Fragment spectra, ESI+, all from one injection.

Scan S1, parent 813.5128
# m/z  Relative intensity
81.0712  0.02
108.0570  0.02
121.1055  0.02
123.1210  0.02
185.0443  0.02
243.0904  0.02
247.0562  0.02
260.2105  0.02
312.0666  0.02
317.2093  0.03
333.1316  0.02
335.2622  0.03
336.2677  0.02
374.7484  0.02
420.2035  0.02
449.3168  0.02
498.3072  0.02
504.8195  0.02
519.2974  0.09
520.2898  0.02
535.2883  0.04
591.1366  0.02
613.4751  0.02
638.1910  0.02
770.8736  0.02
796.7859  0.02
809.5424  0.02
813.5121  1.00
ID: Fragments with one fitting formula: 81.0712 C6H9+. It comes off at 628 s.

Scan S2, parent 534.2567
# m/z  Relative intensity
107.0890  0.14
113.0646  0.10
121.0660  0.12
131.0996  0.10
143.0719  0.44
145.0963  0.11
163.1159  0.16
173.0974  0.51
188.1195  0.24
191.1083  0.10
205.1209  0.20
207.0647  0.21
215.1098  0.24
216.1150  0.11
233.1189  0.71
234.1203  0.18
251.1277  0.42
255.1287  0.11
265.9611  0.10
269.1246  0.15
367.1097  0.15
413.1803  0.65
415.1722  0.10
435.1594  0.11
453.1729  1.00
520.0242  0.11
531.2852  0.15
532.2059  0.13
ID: Fragments with one fitting formula: 145.0963 C6H13N2O2+. It comes off at 211 s.

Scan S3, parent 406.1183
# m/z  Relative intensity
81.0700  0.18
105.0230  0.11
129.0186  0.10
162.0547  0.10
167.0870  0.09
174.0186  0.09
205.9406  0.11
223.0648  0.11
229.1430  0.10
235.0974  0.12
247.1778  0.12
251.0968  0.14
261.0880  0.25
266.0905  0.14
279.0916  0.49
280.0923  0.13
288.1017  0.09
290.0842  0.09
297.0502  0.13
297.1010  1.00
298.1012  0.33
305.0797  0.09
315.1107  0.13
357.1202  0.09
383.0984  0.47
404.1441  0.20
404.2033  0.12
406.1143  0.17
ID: Fragments with one fitting formula: 81.0700 C6H9+. It comes off at 180 s.

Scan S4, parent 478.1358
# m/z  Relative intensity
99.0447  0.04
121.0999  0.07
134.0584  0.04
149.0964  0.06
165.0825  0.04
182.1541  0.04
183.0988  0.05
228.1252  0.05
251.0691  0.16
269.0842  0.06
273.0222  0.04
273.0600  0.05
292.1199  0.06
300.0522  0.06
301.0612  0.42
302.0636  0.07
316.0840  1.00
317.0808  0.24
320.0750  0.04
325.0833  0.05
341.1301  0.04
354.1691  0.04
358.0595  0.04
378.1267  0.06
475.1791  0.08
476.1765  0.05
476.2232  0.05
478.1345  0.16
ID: Best ion formula, uncertain: C22H24NO11+. Estimated probability 0.58. It comes off at 112 s.
Assigned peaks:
- 99.0447 C5H7O2+
- 121.0999 C9H13+
- 149.0964 C10H13O+
- 251.0691 C16H11O3+
- 273.0222 C10H9O9+
- 273.0600 C11H13O8+
- 292.1199 C15H18NO5+
- 300.0522 C15H10NO6+
- 316.0840 C16H14NO6+
- 317.0808 C20H13O4+
- 478.1345 precursor

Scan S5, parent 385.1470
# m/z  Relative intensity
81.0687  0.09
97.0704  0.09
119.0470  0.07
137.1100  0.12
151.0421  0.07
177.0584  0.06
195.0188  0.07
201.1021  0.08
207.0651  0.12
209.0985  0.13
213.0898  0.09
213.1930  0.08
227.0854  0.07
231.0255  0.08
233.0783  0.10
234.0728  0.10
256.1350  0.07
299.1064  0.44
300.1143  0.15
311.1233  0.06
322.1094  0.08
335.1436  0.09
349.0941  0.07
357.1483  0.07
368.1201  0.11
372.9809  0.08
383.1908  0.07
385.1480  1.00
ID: Tentatively Elafibranor, CSc1ccc(C(=O)C=Cc2cc(C)c(OC(C)(C)C(=O)O)c(C)c2)cc1 (C22H24O4S, [M+H]+). It comes off at 206 s.

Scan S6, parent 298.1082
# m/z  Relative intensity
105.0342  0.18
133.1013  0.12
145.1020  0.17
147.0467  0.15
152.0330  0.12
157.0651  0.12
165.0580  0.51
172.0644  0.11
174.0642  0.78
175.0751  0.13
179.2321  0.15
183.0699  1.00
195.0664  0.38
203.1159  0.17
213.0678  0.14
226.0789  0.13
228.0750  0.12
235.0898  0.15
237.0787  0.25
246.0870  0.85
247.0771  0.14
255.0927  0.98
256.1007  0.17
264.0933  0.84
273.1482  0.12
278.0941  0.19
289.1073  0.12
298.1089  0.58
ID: Fragments with one fitting formula: 145.1020 C11H13+, 133.1013 C10H13+. It comes off at 209 s.

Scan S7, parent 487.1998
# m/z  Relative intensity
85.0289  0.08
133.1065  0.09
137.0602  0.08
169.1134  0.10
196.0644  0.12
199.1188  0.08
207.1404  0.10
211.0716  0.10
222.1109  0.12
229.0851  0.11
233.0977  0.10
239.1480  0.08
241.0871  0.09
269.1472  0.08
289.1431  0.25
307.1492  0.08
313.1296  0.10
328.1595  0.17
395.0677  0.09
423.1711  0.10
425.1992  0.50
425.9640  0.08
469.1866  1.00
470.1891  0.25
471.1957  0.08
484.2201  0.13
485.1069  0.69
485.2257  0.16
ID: Mass differences fit H2O to 469.1866. Fragments with one fitting formula: 85.0289 C4H5O2+. It comes off at 157 s.

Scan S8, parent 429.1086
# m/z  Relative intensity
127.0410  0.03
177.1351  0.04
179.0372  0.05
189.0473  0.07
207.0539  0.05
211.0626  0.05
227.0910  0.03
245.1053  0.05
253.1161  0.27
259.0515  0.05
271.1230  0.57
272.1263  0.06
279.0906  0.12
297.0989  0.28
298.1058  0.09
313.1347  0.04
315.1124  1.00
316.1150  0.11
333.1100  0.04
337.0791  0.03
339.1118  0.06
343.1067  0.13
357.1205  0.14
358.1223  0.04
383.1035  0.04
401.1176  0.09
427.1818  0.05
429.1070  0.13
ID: Mass differences fit C3H2O3 to 343.1067. Ranked ion formulas (unconfirmed): C16H21N4O8S+ 0.10; C21H21N2O6S+ 0.10. It comes off at 115 s.

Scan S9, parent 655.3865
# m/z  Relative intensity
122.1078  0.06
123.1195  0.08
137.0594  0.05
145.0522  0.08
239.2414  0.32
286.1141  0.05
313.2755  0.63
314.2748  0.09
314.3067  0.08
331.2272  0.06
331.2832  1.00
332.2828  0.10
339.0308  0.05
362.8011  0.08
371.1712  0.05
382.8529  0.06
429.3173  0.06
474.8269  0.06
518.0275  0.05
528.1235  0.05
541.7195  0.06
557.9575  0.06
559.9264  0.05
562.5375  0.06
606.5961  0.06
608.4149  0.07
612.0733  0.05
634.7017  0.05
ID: Best ion formula, uncertain: C31H59O14+. It comes off at 416 s.
Assigned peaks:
- 137.0594 C8H9O2+
- 313.2755 C19H37O3+
- 331.2272 C21H31O3+
- 331.2832 C19H39O4+
- 429.3173 C24H45O6+

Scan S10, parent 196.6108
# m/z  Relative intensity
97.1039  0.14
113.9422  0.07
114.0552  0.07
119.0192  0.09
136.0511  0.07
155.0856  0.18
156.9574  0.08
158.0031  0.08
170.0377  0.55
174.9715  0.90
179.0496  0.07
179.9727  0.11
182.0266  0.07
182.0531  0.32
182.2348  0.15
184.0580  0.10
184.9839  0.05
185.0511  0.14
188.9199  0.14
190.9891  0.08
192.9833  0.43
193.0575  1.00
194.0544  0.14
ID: No annotation. It comes off at 408 s.

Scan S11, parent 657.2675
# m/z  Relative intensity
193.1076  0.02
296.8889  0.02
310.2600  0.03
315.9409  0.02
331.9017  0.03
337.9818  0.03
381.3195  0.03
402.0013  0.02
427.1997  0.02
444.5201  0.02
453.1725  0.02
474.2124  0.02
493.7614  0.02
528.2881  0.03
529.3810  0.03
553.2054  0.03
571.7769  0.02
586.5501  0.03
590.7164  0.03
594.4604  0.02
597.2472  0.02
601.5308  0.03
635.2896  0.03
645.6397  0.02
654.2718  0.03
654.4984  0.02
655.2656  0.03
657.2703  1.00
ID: The ion is C37H38N4NaO6+. This ion alone may not settle the call. It comes off at 627 s.

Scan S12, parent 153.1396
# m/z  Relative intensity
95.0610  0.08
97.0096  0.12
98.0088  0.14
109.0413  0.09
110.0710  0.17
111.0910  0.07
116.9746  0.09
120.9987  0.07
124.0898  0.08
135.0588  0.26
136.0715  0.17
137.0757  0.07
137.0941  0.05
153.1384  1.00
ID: Best ion formula, uncertain: C9H17N2+. This scan alone may not settle the call. It comes off at 846 s.

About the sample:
Organism: Citrus sinensis
Mass spectrometer: maXis 4G
Preparation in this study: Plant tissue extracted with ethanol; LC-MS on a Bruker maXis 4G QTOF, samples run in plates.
Hlb disease rating: 3.5
Material: Leaf
Health: Sick
Genotype: rootstock: Swingle
Strain: Hamlin
Title: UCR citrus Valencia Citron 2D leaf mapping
